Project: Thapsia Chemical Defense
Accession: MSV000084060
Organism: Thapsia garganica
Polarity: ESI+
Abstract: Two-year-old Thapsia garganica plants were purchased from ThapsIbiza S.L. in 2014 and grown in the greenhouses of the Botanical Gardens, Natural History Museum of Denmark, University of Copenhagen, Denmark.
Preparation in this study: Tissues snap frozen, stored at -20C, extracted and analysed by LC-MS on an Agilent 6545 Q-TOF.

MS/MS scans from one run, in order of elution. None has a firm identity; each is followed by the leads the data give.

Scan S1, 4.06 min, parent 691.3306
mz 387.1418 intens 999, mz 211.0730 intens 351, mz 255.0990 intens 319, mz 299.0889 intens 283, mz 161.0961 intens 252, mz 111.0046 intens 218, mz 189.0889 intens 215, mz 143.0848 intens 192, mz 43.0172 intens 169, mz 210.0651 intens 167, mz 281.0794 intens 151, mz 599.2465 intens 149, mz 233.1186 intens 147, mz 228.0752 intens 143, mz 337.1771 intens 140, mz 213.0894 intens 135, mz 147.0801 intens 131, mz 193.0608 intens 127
Low-mass fragments fit 143.0848 C11H11+, 43.0172 C2H3O+. Formula: undetermined. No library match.

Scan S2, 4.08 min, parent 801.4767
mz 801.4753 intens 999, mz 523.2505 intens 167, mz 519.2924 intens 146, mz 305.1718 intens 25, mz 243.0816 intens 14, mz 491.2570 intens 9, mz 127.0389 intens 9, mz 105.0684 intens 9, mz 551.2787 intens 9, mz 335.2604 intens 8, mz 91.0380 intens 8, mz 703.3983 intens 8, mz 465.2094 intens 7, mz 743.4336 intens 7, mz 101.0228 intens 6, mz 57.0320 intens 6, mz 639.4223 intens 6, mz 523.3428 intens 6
Ion formula probably C43H70NaO12+. Confidence 0.51.
Annotated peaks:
91.0380: C3H7O3+
105.0684: C8H9+
127.0389: C6H7O3+
243.0816: C9H16NaO6+
491.2570: C25H40NaO8+
551.2787: C27H44NaO10+
801.4753: C43H70NaO12+ (precursor)

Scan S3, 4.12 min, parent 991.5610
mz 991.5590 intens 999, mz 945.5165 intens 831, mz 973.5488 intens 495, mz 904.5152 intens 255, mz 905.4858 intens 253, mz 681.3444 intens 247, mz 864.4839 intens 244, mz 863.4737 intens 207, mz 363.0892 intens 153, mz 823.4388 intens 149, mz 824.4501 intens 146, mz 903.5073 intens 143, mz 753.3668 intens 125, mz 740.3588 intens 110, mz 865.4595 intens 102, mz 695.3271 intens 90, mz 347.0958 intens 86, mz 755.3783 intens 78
Neutral losses: H2O to 973.5488, C2H6O to 945.5165. Formula: undetermined. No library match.

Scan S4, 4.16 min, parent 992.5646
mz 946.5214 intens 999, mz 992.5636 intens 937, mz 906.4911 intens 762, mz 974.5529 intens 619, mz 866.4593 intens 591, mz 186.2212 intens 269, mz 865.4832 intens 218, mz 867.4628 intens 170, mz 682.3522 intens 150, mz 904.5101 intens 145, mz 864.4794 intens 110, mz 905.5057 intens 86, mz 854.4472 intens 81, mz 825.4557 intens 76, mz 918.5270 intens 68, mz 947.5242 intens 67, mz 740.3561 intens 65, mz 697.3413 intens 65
Neutral losses: H2O to 974.5529, C2H6O to 946.5214. Formula: undetermined. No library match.

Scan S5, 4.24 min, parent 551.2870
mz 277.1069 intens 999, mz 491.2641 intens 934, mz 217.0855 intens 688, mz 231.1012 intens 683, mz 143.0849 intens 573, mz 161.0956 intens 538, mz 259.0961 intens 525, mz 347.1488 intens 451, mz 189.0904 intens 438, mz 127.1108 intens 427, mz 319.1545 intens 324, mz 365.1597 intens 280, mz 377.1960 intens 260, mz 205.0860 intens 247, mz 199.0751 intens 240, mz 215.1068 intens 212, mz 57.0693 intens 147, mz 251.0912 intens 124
Ion formula probably C29H43O10+. Confidence 0.78.
Annotated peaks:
57.0693: C4H9+
127.1108: C8H15O+
143.0849: C11H11+
161.0956: C11H13O+
189.0904: C12H13O2+
199.0751: C13H11O2+
205.0860: C12H13O3+
215.1068: C14H15O2+
217.0855: C13H13O3+
231.1012: C14H15O3+
251.0912: C13H15O5+
259.0961: C15H15O4+
277.1069: C15H17O5+
319.1545: C18H23O5+
347.1488: C19H23O6+
365.1597: C19H25O7+
377.1960: C21H29O6+
491.2641: C27H39O8+

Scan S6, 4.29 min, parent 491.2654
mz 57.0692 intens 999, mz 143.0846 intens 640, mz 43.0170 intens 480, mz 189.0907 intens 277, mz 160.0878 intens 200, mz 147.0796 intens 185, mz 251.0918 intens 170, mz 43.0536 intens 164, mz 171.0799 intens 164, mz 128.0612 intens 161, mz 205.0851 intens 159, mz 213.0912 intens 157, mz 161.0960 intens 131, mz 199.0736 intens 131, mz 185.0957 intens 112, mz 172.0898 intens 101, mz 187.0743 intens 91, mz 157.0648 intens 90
Ion C27H39O8+, likely [M+H]+ of C27H38O8; structure open. Confidence 0.80.
Annotated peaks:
43.0170: C2H3O+
43.0536: C3H7+
57.0692: C4H9+
128.0612: C10H8+•
143.0846: C11H11+
147.0796: C10H11O+
157.0648: C11H9O+
160.0878: C11H12O+•
161.0960: C11H13O+
171.0799: C12H11O+
185.0957: C13H13O+
187.0743: C12H11O2+
189.0907: C12H13O2+
199.0736: C13H11O2+
205.0851: C12H13O3+
213.0912: C14H13O2+
251.0918: C13H15O5+

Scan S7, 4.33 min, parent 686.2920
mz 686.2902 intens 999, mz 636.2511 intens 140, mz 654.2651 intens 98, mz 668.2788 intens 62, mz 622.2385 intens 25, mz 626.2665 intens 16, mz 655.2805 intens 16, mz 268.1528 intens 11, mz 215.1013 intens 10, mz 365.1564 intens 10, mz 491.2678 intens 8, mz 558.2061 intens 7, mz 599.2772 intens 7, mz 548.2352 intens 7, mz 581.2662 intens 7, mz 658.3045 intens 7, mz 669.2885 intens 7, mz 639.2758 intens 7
Ion formula probably C37H41N4O9+. The selected precursor is its M+1 isotope peak. Confidence 0.54.

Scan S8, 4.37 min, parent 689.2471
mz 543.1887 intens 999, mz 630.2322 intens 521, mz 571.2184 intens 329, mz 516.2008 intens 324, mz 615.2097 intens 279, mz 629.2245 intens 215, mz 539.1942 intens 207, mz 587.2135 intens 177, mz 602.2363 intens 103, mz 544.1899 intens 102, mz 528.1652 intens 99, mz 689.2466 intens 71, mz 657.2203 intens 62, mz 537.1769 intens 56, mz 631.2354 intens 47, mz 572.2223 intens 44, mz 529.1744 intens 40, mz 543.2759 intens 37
Neutral losses: C2H4O2 to 629.2245, C6H10O4 to 543.1887. Candidate ion formulas, none certain: C38H38N2NaO9+ (score 0.14, explains 100%). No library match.

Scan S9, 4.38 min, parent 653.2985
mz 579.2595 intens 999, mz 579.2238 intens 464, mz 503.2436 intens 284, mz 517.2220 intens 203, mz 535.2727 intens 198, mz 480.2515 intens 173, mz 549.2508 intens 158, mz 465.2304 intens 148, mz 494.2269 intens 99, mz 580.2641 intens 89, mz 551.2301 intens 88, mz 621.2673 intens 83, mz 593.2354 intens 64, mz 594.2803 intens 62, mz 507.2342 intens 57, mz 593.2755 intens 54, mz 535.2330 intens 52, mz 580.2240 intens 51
Ion C37H41N4O7+, likely [M+H]+ of C37H40N4O7; structure open. A better scan would help confirm this. Confidence 0.89.
Annotated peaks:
480.2515: C32H34NO3+
494.2269: C27H32N3O6+
535.2330: C32H31N4O4+
535.2727: C33H35N4O3+
549.2508: C33H33N4O4+
551.2301: C32H31N4O5+
579.2238: C33H31N4O6+
579.2595: C34H35N4O5+
593.2354: C34H33N4O6+
593.2755: C35H37N4O5+
621.2673: C36H37N4O6+
Structure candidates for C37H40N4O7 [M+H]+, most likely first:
C=Cc1c(C)c2cc3nc(c4c5nc(cc6[nH]c(cc1[nH]2)c(C)c6CC)C(C)=C5C(=O)OC4(OC)C(=O)OC)C(CCC(=O)OC)C3C, p=27%
C=Cc1c2[nH]c(c1C)C=C1N=C(C(=C(O)C(=O)OC)C3=NC(=CC4=NC(=C2)C(C)=C4CC)C(C)=C3C(=O)OC)C(CCC(=O)OC)C1C, p=22%
CCC1=C(C=O)c2cc3[nH]c(cc4nc(c5c6[nH]c(cc1n2)c(C)c6C(=O)C5(OC)C(=O)OC)C(CCC(=O)OC)C4C)c(C)c3CC (in silico), p=3%
none of these, p=48%

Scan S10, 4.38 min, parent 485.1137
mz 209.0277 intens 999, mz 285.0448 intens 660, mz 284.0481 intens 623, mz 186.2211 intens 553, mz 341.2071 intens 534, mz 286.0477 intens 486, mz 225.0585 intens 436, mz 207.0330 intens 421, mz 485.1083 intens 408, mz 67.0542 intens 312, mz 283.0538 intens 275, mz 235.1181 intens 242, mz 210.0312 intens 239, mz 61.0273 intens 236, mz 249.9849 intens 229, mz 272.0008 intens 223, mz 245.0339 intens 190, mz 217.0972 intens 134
Low-mass fragments fit 67.0542 C5H7+, 61.0273 C2H5O2+. Formula: undetermined. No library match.

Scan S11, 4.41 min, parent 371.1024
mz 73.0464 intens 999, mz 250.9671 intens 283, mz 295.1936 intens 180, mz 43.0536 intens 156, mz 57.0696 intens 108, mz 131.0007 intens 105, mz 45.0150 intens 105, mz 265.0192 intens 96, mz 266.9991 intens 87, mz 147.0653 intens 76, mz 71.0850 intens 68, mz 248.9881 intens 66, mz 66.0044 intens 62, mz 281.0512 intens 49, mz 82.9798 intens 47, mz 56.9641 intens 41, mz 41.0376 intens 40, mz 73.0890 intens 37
Reads as metal adduct ion. Confidence 0.90.

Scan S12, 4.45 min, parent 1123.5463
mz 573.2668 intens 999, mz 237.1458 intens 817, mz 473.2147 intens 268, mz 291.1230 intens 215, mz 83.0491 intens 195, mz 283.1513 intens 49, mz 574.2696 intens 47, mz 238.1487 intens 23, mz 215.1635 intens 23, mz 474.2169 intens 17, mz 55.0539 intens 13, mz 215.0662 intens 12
Ion formula probably C58H84NaO20+. Likely class: Benzodioxoles. Confidence 0.89.
Annotated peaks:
83.0491: C5H7O+
237.1458: C12H22NaO3+
291.1230: C16H19O5+

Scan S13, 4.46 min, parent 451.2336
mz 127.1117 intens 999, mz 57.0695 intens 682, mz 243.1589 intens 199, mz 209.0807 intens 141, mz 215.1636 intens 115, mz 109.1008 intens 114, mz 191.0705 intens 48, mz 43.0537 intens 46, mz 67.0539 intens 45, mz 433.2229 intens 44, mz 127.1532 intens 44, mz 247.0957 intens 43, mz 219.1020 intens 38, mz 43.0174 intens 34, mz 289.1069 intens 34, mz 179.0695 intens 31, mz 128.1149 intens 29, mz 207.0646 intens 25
Candidate ion formulas, none certain: C24H35O8+ (score 0.73, explains 94%); C23H36N2O5P+ (score 0.13, explains 94%). The first would be C24H34O8 as [M+H]+. Under C24H35O8+: fragments: 433.2229 C24H33O7+, 247.0957 C14H15O4+, 243.1589 C13H23O4+, 215.1636 C12H23O3+, 209.0807 C11H13O4+, 191.0705 C11H11O3+, 127.1117 C8H15O+, 109.1008 C8H13+, 67.0539 C5H7+, 57.0695 C4H9+, 43.0537 C3H7+. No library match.

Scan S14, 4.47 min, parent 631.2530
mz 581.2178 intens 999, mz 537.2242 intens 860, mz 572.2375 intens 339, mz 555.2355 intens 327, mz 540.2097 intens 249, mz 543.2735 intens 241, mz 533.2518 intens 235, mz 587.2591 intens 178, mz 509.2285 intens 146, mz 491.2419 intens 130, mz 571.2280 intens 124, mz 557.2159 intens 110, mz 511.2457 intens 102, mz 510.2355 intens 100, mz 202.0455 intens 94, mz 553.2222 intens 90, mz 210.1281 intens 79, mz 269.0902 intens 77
Neutral losses: CO2 to 587.2591, C2H4O2 to 571.2280. Formula: undetermined. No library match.

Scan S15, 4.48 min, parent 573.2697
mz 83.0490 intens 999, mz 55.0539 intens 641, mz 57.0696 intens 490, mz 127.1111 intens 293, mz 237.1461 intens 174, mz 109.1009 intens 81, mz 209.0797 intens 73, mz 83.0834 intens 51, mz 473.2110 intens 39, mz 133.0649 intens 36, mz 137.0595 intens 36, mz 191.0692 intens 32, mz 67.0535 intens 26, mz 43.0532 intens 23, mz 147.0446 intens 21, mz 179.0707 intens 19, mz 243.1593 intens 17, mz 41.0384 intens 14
Likely Neohelmanthicin B, CC=C(C)C(=O)OC(c1cc(OC)c2c(c1)OCO2)C(C)OC(=O)C(C)(O)C(C)OC(=O)CCCCCCC (C29H42O10, [M+Na]+). Confidence 0.77.
Annotated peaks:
55.0539: C4H7+
57.0696: C4H9+
83.0490: C5H7O+ (*C(=O)C(C)=CC)
109.1009: C8H13+
127.1111: C8H15O+ (*C(=O)CCCCCCC)
209.0797: C11H13O4+
Structure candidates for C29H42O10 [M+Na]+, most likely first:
Neohelmanthicin B, CC=C(C)C(=O)OC(c1cc(OC)c2c(c1)OCO2)C(C)OC(=O)C(C)(O)C(C)OC(=O)CCCCCCC, p=77%
none of these, p=23%

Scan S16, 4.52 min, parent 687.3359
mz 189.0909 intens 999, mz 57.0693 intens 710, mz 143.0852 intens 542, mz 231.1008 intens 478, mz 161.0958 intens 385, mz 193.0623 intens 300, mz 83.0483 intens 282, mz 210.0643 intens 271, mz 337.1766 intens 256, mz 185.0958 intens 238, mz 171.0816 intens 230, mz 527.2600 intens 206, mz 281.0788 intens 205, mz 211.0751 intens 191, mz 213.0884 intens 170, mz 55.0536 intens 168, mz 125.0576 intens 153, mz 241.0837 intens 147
Ion formula probably C35H52NaO12+. A better scan would help confirm this. Confidence 0.72.
Annotated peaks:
55.0536: C4H7+
57.0693: C4H9+
83.0483: C5H7O+
125.0576: C5H10NaO2+
143.0852: C11H11+
161.0958: C11H13O+
185.0958: C13H13O+
189.0909: C12H13O2+
193.0623: C12H10NaO+
210.0643: C12H11NaO2+•
211.0751: C14H11O2+
213.0884: C12H14NaO2+
231.1008: C14H15O3+

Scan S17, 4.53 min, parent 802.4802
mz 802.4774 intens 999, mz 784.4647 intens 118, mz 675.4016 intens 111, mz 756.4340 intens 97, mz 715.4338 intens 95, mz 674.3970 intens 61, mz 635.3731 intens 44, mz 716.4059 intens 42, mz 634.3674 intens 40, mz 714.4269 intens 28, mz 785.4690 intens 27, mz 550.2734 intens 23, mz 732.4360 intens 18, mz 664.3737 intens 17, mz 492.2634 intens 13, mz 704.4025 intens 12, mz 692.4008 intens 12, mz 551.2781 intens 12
Neutral losses: H2O to 784.4647, C2H6O to 756.4340. Formula: undetermined. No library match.

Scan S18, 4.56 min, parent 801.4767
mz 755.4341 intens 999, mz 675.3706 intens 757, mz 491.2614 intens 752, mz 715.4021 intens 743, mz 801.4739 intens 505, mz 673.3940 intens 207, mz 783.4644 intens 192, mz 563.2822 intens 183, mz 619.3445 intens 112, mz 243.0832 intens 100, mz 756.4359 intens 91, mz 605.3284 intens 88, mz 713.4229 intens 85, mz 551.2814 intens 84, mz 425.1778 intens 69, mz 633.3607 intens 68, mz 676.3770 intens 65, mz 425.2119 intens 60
Neutral losses: H2O to 783.4644, C2H6O to 755.4341. Formula: undetermined. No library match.

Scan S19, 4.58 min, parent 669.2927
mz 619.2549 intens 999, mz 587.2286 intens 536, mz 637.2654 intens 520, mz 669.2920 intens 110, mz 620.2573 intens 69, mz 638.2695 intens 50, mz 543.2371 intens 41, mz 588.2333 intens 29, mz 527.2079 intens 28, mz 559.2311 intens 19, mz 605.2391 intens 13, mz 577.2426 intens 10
Ion formula probably C37H41N4O8+. Confidence 0.64.
Annotated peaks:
587.2286: C35H31N4O5+
619.2549: C36H35N4O6+
637.2654: C36H37N4O7+
669.2920: C37H41N4O8+ (precursor)

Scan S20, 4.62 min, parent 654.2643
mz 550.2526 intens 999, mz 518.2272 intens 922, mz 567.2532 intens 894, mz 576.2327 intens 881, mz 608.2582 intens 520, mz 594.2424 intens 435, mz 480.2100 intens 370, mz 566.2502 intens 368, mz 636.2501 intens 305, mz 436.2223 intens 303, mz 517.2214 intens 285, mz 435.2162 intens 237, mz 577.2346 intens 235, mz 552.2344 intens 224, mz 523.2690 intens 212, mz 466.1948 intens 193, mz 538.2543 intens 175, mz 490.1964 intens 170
Neutral losses: H2O to 636.2501, CH2O2 to 608.2582, C2H4O2 to 594.2424. Candidate ion formulas, none certain: C33H40N3O11+ (score 0.22, explains 100%). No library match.

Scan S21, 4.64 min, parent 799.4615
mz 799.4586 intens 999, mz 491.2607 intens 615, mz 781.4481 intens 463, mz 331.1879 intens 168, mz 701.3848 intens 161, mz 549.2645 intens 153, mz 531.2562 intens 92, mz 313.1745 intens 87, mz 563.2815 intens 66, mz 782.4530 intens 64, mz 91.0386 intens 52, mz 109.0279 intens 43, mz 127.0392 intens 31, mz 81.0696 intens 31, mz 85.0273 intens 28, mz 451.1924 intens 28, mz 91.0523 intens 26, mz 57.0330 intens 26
Ion C43H68NaO12+, likely [M+Na]+ of C43H68O12; structure open. Confidence 0.90.
Annotated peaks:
57.0330: C3H5O+
81.0696: C6H9+
85.0273: C4H5O2+
91.0386: C3H7O3+
109.0279: C6H5O2+
127.0392: C6H7O3+
313.1745: C18H26NaO3+
781.4481: C43H66NaO11+
799.4586: C43H68NaO12+ (precursor)

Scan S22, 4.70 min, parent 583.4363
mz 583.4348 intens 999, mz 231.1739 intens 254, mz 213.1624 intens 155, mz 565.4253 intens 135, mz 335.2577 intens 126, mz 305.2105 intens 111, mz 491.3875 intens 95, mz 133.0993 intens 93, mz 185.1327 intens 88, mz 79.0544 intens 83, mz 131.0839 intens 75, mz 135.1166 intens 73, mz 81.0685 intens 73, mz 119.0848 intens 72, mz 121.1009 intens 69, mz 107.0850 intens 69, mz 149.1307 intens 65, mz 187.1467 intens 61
Ion formula probably C37H59O5+. Confidence 0.51.
Annotated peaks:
79.0544: C6H7+
81.0685: C6H9+
107.0850: C8H11+
119.0848: C9H11+
121.1009: C9H13+
135.1166: C10H15+
185.1327: C14H17+
187.1467: C14H19+
213.1624: C16H21+
231.1739: C16H23O+
305.2105: C19H29O3+
335.2577: C21H35O3+
491.3875: C34H51O2+
565.4253: C37H57O4+
583.4348: C37H59O5+ (precursor)

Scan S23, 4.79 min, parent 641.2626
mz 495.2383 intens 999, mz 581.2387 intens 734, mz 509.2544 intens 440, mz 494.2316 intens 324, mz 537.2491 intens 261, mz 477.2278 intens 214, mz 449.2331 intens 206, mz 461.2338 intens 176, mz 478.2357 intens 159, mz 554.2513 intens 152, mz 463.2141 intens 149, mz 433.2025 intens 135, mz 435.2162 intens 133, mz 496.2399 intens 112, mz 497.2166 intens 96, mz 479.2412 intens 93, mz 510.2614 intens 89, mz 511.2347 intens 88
Neutral losses: C2H4O2 to 581.2387. Candidate ion formulas, none certain: C34H41O12+ (score 0.09, explains 96%). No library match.

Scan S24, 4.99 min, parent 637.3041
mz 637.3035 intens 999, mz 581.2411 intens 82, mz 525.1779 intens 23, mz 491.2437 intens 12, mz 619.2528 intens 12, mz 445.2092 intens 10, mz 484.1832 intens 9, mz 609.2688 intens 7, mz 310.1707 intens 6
Ion formula probably C23H46N6NaO13+. A better scan would help confirm this. Confidence 0.86.
Annotated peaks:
484.1832: C14H31N5NaO12+
525.1779: C15H30N6NaO13+
581.2411: C19H38N6NaO13+
609.2688: C21H42N6NaO13+
637.3035: C23H46N6NaO13+ (precursor)

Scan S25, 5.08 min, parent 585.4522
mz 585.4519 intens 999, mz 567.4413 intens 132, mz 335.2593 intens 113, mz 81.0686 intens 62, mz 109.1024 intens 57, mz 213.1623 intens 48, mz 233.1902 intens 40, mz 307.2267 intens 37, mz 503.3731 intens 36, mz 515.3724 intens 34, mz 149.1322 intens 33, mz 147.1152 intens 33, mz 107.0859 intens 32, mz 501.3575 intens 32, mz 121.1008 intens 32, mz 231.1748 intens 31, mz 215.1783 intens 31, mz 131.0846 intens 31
Ion formula probably C37H61O5+.
Annotated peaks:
81.0686: C6H9+
107.0859: C8H11+
121.1008: C9H13+
131.0846: C10H11+
147.1152: C11H15+
149.1322: C11H17+
213.1623: C16H21+
215.1783: C16H23+
231.1748: C16H23O+
233.1902: C16H25O+
307.2267: C19H31O3+
335.2593: C21H35O3+
501.3575: C31H49O5+
503.3731: C31H51O5+
515.3724: C32H51O5+
567.4413: C37H59O4+
585.4519: C37H61O5+ (precursor)
